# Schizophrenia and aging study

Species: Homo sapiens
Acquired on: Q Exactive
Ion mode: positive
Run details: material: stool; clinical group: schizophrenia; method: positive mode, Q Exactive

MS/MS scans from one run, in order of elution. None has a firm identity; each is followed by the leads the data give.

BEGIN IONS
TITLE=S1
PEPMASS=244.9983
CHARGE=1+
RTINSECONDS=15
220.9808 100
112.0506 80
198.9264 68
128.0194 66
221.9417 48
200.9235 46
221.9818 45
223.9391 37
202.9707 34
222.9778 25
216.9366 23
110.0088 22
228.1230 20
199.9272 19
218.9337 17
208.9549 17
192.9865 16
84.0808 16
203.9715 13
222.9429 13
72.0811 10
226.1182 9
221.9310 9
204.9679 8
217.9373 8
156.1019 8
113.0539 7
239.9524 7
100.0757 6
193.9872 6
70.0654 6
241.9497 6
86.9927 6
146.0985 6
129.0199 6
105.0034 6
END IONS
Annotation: Likely inorganic or metal-containing ion. Estimated probability 0.65.

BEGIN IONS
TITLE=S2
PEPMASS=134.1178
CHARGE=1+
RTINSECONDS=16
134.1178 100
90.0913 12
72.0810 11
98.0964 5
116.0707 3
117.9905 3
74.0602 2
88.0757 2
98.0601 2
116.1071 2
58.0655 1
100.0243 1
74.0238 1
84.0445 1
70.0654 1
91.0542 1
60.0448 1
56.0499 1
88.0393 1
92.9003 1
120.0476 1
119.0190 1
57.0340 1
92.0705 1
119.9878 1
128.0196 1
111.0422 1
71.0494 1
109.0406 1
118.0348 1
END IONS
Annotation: Tentative composition C6H16NO2+. This spectrum alone may not be enough to confirm it. Estimated probability 0.68.
Annotated peaks: 56.0499 = C3H6N+ loss of C3H10O2; 57.0340 = C3H5O+ loss of C3H11NO; 58.0655 = C3H8N+ loss of C3H8O2; 60.0448 = C2H6NO+ loss of C4H10O; 70.0654 = C4H8N+ loss of C2H8O2; 71.0494 = C4H7O+ loss of C2H9NO; 72.0810 = C4H10N+ loss of C2H6O2; 74.0602 = C3H8NO+ loss of C3H8O; 88.0757 = C4H10NO+ loss of C2H6O; 90.0913 = C4H12NO+ loss of C2H4O; 92.0705 = C3H10NO2+ loss of C3H6; 98.0964 = C6H12N+ loss of 2 H2O; 116.1071 = C6H14NO+ loss of H2O; 134.1178 = C6H16NO2+ (precursor)
Chance of each structure for C6H16NO2 [M]+: bis(2-hydroxyethyl)-dimethylazanium, C[N+](C)(CCO)CCO: 34%; none of these: 66%

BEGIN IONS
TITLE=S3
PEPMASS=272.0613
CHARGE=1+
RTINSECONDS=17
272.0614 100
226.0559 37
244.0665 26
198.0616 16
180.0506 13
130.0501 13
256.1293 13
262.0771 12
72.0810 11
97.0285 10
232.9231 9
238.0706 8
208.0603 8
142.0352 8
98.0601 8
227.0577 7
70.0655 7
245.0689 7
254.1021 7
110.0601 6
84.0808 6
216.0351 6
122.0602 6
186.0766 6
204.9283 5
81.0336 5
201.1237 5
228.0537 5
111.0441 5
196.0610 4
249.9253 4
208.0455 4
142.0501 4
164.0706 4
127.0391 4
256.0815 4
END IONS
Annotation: Mass differences fit CO to 244.0665, CH2O2 to 226.0559, CH2O2 + H2O to 208.0455, C2H2O3 to 198.0616. Low-mass fragments fit 70.0655 C4H8N+. Possible markers: 70.0655 (proline immonium).

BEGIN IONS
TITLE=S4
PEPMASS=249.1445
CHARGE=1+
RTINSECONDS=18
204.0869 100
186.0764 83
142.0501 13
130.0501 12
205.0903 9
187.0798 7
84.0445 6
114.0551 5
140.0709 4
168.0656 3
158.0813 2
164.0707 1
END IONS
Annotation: Likely formula C10H17NO5 ([M+NH4]+, ion C10H21N2O5+). Class: Carboxylic acids and derivatives. Estimated probability 0.87.
Annotated peaks: 84.0445 = C4H6NO+ loss of C6H15NO4; 114.0551 = C5H8NO2+ loss of C5H13NO3; 130.0501 = C5H8NO3+ loss of C5H13NO2; 186.0764 = C8H12NO4+ loss of C2H9NO; 204.0869 = C8H14NO5+ loss of C2H7N

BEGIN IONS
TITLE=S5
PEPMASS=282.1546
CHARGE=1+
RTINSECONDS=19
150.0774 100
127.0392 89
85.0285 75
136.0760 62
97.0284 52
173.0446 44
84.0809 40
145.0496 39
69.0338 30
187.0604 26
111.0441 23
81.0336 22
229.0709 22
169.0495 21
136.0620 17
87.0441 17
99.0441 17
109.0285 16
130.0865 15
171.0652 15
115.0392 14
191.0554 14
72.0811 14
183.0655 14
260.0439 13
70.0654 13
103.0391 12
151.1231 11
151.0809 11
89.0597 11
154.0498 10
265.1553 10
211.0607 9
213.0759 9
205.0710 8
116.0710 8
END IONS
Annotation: Tentative composition C11H24NO7+. This ion alone may not settle the call. Estimated probability 0.58.
Annotated peaks: 69.0338 = C4H5O+; 70.0654 = C4H8N+; 72.0811 = C4H10N+; 81.0336 = C5H5O+; 84.0809 = C5H10N+ loss of C6H14O7; 85.0285 = C4H5O2+ loss of C7H19NO5; 87.0441 = C4H7O2+ loss of C7H17NO5; 89.0597 = C4H9O2+ loss of C7H15NO5; 97.0284 = C5H5O2+ loss of C6H19NO5; 99.0441 = C5H7O2+ loss of C6H17NO5; 103.0391 = C4H7O3+ loss of C7H17NO4; 109.0285 = C6H5O2+ loss of C5H19NO5; 111.0441 = C6H7O2+ loss of C5H17NO5; 115.0392 = C5H7O3+ loss of C6H17NO4; 116.0710 = C5H10NO2+ loss of C6H14O5; 127.0392 = C6H7O3+ loss of C5H17NO4; 130.0865 = C6H12NO2+ loss of C5H12O5; 136.0760 = C8H10NO+ loss of C3H14O6; 145.0496 = C6H9O4+ loss of C5H15NO3; 154.0498 = C7H8NO3+ loss of C4H16O4; 169.0495 = C8H9O4+ loss of C3H15NO3; 171.0652 = C8H11O4+ loss of C3H13NO3; 183.0655 = C9H11O4+ loss of C2H13NO3; 187.0604 = C8H11O5+ loss of C3H13NO2; 205.0710 = C8H13O6+ loss of C3H11NO

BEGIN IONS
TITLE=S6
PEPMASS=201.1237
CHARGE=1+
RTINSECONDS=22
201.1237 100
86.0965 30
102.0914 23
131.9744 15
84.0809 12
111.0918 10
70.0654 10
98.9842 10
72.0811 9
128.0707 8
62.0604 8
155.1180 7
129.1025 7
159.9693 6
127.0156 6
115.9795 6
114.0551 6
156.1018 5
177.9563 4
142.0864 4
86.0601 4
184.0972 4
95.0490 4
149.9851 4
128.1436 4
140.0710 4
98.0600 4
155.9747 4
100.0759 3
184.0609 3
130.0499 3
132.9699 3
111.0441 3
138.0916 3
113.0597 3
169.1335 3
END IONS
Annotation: Likely formula C9H16N2O3 ([M+H]+, ion C9H17N2O3+). Estimated probability 0.72.
Annotated peaks: 62.0604 = C2H8NO+ loss of C7H9NO2; 70.0654 = C4H8N+ loss of C5H9NO3; 72.0811 = C4H10N+ loss of C5H7NO3; 84.0809 = C5H10N+ loss of C4H7NO3; 86.0601 = C4H8NO+ loss of C5H9NO2; 86.0965 = C5H12N+ loss of C4H5NO3; 95.0490 = C6H7O+ loss of C3H10N2O2; 98.0600 = C5H8NO+ loss of C4H9NO2; 100.0759 = C5H10NO+ loss of C4H7NO2; 102.0914 = C5H12NO+ loss of C4H5NO2; 111.0441 = C6H7O2+ loss of C3H10N2O; 111.0918 = C6H11N2+ loss of C3H6O3; 113.0597 = C6H9O2+ loss of C3H8N2O; 114.0551 = C5H8NO2+ loss of C4H9NO; 128.0707 = C6H10NO2+ loss of C3H7NO; 129.1025 = C6H13N2O+ loss of C3H4O2; 130.0499 = C5H8NO3+ loss of C4H9N; 138.0916 = C8H12NO+ loss of CH5NO2; 140.0710 = C7H10NO2+ loss of C2H7NO; 142.0864 = C7H12NO2+ loss of C2H5NO; 155.1180 = C8H15N2O+ loss of CH2O2; 156.1018 = C8H14NO2+ loss of CH3NO; 184.0972 = C9H14NO3+ loss of NH3; 201.1237 = C9H17N2O3+ (precursor)

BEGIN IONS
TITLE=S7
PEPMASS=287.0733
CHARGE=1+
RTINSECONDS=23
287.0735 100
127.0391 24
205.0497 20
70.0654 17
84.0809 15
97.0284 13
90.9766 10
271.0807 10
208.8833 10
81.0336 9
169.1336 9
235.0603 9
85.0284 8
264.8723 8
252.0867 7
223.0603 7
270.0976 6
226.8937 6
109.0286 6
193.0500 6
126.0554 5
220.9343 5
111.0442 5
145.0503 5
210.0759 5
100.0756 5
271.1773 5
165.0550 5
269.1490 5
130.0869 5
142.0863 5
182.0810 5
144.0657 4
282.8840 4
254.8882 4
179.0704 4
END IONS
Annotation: Low-mass fragments fit 144.0657 C6H10NO3+, 127.0391 C6H7O3+, 111.0442 C6H7O2+, 109.0286 C6H5O2+, 100.0756 C5H10NO+, 97.0284 C5H5O2+, 85.0284 C4H5O2+, 84.0809 C5H10N+, 81.0336 C5H5O+, 70.0654 C4H8N+. Possible markers: 84.0809 (lysine or pipecolate immonium), 70.0654 (proline immonium).

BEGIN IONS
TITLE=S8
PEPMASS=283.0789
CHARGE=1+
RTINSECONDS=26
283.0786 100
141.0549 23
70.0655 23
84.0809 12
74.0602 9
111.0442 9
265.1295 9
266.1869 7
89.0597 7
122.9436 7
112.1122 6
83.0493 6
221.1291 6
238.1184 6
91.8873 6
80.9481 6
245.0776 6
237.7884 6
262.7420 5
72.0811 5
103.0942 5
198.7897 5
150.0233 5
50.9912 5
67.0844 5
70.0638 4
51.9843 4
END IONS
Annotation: Low-mass fragments fit 141.0549 C7H9O3+, 111.0442 C6H7O2+, 89.0597 C4H9O2+, 83.0493 C5H7O+, 74.0602 C3H8NO+, 72.0811 C4H10N+, 70.0655 C4H8N+. Possible markers: 89.0597 (polyethylene glycol unit), 70.0655 (proline immonium).

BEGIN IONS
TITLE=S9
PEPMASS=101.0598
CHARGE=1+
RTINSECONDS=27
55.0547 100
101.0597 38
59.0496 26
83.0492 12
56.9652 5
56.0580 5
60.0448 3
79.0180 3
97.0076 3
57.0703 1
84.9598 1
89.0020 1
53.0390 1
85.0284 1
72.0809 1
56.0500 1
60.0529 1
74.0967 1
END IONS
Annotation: Tentatively 5-valerolactone, O=C1CCCCO1 (C5H8O2, [M+H]+). Estimated probability 0.64.
Annotated peaks: 55.0547 = C4H7+ loss of CH2O2; 59.0496 = C3H7O+ loss of C2H2O; 83.0492 = C5H7O+ loss of H2O; 101.0597 = C5H9O2+ (precursor)
Chance of each structure for C5H8O2 [M+H]+: 5-valerolactone, O=C1CCCCO1: 64%; Gamma-Valerolactone, CC1CCC(=O)O1: 5%; none of these: 31%

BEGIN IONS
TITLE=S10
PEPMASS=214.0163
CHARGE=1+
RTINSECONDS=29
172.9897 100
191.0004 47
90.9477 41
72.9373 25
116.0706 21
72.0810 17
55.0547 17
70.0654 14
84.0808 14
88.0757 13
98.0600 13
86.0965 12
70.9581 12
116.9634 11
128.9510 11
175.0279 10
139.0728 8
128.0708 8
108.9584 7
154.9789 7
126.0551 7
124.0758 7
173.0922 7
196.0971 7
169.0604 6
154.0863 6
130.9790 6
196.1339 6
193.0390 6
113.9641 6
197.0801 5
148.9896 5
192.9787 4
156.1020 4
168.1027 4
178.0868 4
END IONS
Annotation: Reads as iron adduct ion (FeC7H12NO3+). Estimated probability 0.85.

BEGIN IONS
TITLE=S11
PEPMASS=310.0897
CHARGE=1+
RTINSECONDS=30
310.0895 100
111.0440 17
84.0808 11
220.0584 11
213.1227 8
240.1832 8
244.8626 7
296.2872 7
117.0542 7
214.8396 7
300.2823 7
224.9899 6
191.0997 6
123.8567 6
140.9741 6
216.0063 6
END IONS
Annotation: Tentative composition C12H17NNaO7+. This ion alone may not settle the call.

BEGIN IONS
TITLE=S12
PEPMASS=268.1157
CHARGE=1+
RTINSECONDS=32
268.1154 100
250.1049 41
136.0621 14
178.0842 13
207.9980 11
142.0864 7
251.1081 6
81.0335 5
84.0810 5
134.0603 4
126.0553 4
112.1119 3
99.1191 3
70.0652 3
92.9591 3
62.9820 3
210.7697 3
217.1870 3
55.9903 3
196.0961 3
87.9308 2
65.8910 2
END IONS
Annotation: Tentative composition C11H19NNaO5+. This scan alone may not settle the call. Estimated probability 0.77.
Annotated peaks: 70.0652 = C4H8N+ loss of C7H11NaO5; 81.0335 = C5H5O+ loss of C6H14NNaO4; 84.0810 = C5H10N+ loss of C6H9NaO5; 112.1119 = C7H14N+ loss of C4H5NaO5; 126.0553 = C6H8NO2+ loss of C5H11NaO3; 134.0603 = C8H8NO+ loss of C3H11NaO4; 142.0864 = C7H12NO2+ loss of C4H7NaO3; 178.0842 = C8H13NNaO2+ loss of C3H6O3; 196.0961 = C10H14NO3+ loss of CH5NaO2; 250.1049 = C11H17NNaO4+ loss of H2O; 268.1154 = C11H19NNaO5+ (precursor)

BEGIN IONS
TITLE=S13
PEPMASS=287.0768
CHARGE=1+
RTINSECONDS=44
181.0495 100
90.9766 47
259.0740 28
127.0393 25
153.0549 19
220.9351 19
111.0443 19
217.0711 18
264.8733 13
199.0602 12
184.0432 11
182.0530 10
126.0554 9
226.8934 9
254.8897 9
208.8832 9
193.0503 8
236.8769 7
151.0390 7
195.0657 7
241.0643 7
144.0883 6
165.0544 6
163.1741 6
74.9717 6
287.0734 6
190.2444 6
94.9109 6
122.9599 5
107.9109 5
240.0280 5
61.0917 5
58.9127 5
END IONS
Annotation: Mass differences fit C6H8O6 to 111.0443. Low-mass fragments fit 153.0549 C8H9O3+, 127.0393 C6H7O3+, 126.0554 C6H8NO2+, 111.0443 C6H7O2+.

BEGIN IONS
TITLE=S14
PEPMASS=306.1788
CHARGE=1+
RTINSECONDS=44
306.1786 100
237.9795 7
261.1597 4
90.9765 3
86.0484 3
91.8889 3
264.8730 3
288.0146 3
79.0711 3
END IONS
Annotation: Tentative composition C14H25N3NaO3+. This ion alone may not settle the call.

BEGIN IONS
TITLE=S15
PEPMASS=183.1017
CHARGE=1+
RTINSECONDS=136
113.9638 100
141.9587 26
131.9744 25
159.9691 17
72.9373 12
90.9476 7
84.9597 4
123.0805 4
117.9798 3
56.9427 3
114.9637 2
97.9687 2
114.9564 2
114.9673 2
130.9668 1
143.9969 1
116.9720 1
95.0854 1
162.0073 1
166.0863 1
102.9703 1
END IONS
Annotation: Likely inorganic or metal-containing ion. Estimated probability 0.80.

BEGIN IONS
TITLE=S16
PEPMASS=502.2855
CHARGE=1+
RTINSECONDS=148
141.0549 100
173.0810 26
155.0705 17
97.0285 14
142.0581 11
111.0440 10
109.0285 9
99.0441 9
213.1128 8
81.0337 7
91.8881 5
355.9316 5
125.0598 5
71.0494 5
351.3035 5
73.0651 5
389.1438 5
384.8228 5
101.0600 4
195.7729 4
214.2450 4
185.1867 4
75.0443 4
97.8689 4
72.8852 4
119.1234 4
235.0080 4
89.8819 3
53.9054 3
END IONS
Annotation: Likely formula C21H40O12 ([M+NH4]+, ion C21H44NO12+). Estimated probability 0.82.
Annotated peaks: 71.0494 = C4H7O+; 73.0651 = C4H9O+; 75.0443 = C3H7O2+; 81.0337 = C5H5O+; 97.0285 = C5H5O2+; 99.0441 = C5H7O2+; 101.0600 = C5H9O2+; 109.0285 = C6H5O2+; 111.0440 = C6H7O2+; 125.0598 = C7H9O2+; 141.0549 = C7H9O3+; 155.0705 = C8H11O3+; 173.0810 = C8H13O4+; 213.1128 = C11H17O4+
